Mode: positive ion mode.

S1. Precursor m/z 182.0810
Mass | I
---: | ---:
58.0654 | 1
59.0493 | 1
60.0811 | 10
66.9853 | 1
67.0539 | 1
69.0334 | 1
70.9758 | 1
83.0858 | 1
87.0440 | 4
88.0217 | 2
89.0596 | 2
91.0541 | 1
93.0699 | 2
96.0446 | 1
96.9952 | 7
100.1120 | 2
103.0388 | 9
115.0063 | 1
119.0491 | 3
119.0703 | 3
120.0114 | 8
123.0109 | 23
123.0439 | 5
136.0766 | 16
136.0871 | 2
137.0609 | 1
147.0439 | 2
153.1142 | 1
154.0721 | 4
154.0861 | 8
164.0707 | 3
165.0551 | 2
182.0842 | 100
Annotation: Precursor loses H2O to 164.0707, CO to 154.0861, CH2O2 to 136.0766. By mass alone: 154.0861 C8H12NO2+, 136.0871 C7H10N3+, 123.0439 C7H7O2+, 103.0388 C4H7O3+, 93.0699 C7H9+, 91.0541 C7H7+, 89.0596 C4H9O2+, 87.0440 C4H7O2+, 83.0858 C6H11+, 69.0334 C4H5O+, 60.0811 C3H10N+, 58.0654 C3H8N+. Eluted at 6.6 min.

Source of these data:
Sample origin: Mus musculus
Instrument: Q Exactive
Sample: material: bone marrow-derived macrophages; method: Q Exactive; 13C6-glucose labelling
Title: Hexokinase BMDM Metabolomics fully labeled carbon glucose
Tags: Hexokinase
Accession: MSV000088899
